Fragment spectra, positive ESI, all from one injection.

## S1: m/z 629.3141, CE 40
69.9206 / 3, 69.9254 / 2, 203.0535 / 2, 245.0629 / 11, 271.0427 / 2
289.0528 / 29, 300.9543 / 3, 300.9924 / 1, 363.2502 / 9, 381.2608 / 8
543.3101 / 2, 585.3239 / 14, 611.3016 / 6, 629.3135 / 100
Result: Neutral losses: CO2 to 585.3239. Fragment formulas: 585.3239 C28H50NaO11+, 363.2502 C20H36NaO4+, 289.0528 C9H14NaO9+, 245.0629 C8H14NaO7+. C29H50NaO13+; most likely C29H50O13 as [M+Na]+. No structure assigned. It comes off at 359 s.

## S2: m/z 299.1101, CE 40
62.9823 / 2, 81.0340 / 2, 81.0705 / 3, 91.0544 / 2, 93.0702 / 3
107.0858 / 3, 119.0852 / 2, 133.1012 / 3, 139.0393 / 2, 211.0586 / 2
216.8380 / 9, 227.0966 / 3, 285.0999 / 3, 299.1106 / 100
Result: Best ion formula, uncertain: C12H20NaO7+. The call may need more than this one scan. The spectrum may be mixed. It comes off at 359 s.
Ranked candidates for C12H20O7 [M+Na]+: Triethyl citrate, CCOC(=O)CC(O)(CC(=O)OCC)C(=O)OCC 0.49; diethyl 3-hydroxy-3-(2-methoxyacetyl)pentanedioate, CCOC(=O)CC(O)(CC(=O)OCC)C(=O)COC 0.04; none of these 0.47

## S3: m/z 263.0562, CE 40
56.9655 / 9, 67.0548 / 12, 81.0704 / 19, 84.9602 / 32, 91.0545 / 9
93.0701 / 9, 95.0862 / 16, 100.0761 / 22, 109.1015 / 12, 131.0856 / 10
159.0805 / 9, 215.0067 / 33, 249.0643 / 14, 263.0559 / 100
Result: Fragments with one fitting formula: 131.0856 C10H11+, 100.0761 C5H10NO+, 93.0701 C7H9+, 91.0545 C7H7+, 67.0548 C5H7+. Often a marker: 91.0545 (benzyl or tropylium); isomers are possible. No formula scored well. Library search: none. The spectrum may be mixed. It comes off at 359 s.

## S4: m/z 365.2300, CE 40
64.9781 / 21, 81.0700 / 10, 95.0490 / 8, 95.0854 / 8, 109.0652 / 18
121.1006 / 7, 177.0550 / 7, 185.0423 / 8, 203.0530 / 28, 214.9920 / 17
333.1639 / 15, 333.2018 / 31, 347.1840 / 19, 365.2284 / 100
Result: Fragments with one fitting formula: 121.1006 C9H13+, 109.0652 C7H9O+, 95.0854 C7H11+, 81.0700 C6H9+. No formula scored well. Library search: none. The spectrum may be mixed. It comes off at 360 s.

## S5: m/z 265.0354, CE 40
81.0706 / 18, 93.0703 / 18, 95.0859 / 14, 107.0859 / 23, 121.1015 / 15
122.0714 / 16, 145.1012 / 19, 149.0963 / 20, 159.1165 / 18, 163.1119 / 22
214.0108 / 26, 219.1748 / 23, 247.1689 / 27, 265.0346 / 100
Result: No formula scored well. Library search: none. The spectrum may be mixed. It comes off at 360 s.

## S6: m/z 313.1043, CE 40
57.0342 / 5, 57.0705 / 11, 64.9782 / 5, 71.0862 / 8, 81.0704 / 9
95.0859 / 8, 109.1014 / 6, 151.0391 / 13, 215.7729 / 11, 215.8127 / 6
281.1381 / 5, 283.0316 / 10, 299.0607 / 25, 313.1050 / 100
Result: Fragments with one fitting formula: 109.1014 C8H13+, 95.0859 C7H11+, 81.0704 C6H9+, 71.0862 C5H11+, 57.0705 C4H9+. No formula scored well. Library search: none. The spectrum may be mixed. It comes off at 360 s.

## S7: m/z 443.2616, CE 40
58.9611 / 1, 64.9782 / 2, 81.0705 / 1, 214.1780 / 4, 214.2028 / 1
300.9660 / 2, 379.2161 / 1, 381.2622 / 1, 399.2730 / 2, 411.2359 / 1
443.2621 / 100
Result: Neutral losses: CH4O to 411.2359, CO2 to 399.2730. Fragments with one fitting formula: 81.0705 C6H9+. No formula scored well. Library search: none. It comes off at 360 s.

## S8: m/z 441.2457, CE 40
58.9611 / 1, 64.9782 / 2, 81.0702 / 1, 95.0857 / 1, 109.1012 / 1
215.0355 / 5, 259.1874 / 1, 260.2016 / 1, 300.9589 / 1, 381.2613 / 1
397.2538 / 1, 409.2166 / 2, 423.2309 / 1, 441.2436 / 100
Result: Fragments with one fitting formula: 109.1012 C8H13+, 95.0857 C7H11+, 81.0702 C6H9+. No formula scored well. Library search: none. It comes off at 360 s.

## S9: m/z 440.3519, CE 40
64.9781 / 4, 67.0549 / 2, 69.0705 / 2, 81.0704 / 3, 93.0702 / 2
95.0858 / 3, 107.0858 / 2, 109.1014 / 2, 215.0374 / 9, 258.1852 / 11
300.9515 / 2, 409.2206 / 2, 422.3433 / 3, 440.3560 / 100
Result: Neutral losses: H2O to 422.3433. Peaks explained: 422.3433 C29H44NO+, 258.1852 C17H24NO+. Best ion formula, uncertain: C29H46NO2+. It comes off at 361 s.

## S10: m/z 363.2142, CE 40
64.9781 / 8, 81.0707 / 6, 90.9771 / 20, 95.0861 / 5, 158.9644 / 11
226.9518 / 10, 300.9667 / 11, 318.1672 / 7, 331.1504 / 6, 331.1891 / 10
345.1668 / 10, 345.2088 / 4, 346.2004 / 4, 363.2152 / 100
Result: Neutral losses: CH4O to 331.1891. Fragments with one fitting formula: 95.0861 C7H11+, 81.0707 C6H9+. No formula scored well. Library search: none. The spectrum may be mixed. It comes off at 361 s.

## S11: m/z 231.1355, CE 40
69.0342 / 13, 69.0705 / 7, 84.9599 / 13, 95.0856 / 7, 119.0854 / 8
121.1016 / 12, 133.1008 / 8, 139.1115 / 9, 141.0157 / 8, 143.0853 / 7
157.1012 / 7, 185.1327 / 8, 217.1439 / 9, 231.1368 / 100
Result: Fragments with one fitting formula: 133.1008 C10H13+, 121.1016 C9H13+, 119.0854 C9H11+, 69.0705 C5H9+, 69.0342 C4H5O+. No formula scored well. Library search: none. It comes off at 361 s.

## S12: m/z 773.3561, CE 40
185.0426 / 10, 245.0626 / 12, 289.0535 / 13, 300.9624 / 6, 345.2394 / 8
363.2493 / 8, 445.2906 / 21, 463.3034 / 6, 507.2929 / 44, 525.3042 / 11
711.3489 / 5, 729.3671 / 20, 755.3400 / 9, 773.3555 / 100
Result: Neutral losses: CO2 to 729.3671. Fragment formulas: 729.3671 C34H58NaO15+, 507.2929 C26H44NaO8+, 289.0535 C9H14NaO9+. C35H58NaO17+; most likely C35H58O17 as [M+Na]+. No structure assigned. It comes off at 361 s.

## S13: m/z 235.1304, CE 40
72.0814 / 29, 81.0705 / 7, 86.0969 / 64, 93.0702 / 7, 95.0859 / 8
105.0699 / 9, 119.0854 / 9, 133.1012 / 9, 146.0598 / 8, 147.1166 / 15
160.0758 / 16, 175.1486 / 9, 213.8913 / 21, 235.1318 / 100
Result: Fragments with one fitting formula: 95.0859 C7H11+, 93.0702 C7H9+, 86.0969 C5H12N+, 81.0705 C6H9+, 72.0814 C4H10N+. Often a marker: 86.0969 (leucine or isoleucine immonium); isomers are possible. No formula scored well. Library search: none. The spectrum may be mixed. It comes off at 361 s.

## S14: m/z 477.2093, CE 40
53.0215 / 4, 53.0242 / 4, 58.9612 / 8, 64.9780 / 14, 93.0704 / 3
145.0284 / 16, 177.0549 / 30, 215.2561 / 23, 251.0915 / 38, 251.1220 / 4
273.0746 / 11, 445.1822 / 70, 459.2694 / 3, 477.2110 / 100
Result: Fragments: 445.1822 C22H30NaO8+, 251.0915 C13H15O5+, 177.0549 C10H9O3+. C23H34NaO9+; most likely C23H34O9 as [M+Na]+. No structure assigned. It comes off at 361 s.

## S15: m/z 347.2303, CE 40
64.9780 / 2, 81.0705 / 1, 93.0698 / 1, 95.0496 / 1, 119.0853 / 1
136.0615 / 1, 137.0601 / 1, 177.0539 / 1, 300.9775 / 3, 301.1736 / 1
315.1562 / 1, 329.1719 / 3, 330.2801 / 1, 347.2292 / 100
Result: Fragments with one fitting formula: 119.0853 C9H11+, 95.0496 C6H7O+, 93.0698 C7H9+, 81.0705 C6H9+. No formula scored well. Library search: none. The spectrum may be mixed. It comes off at 361 s.

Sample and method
Organism: Triticum aestivum
Instrument: Thermo Q Exactive HF-X Orbitrap
Method: positive polarity, C18
Extract: 80% methanol
Material: grain
Strain: Zhengmai 7698
Sample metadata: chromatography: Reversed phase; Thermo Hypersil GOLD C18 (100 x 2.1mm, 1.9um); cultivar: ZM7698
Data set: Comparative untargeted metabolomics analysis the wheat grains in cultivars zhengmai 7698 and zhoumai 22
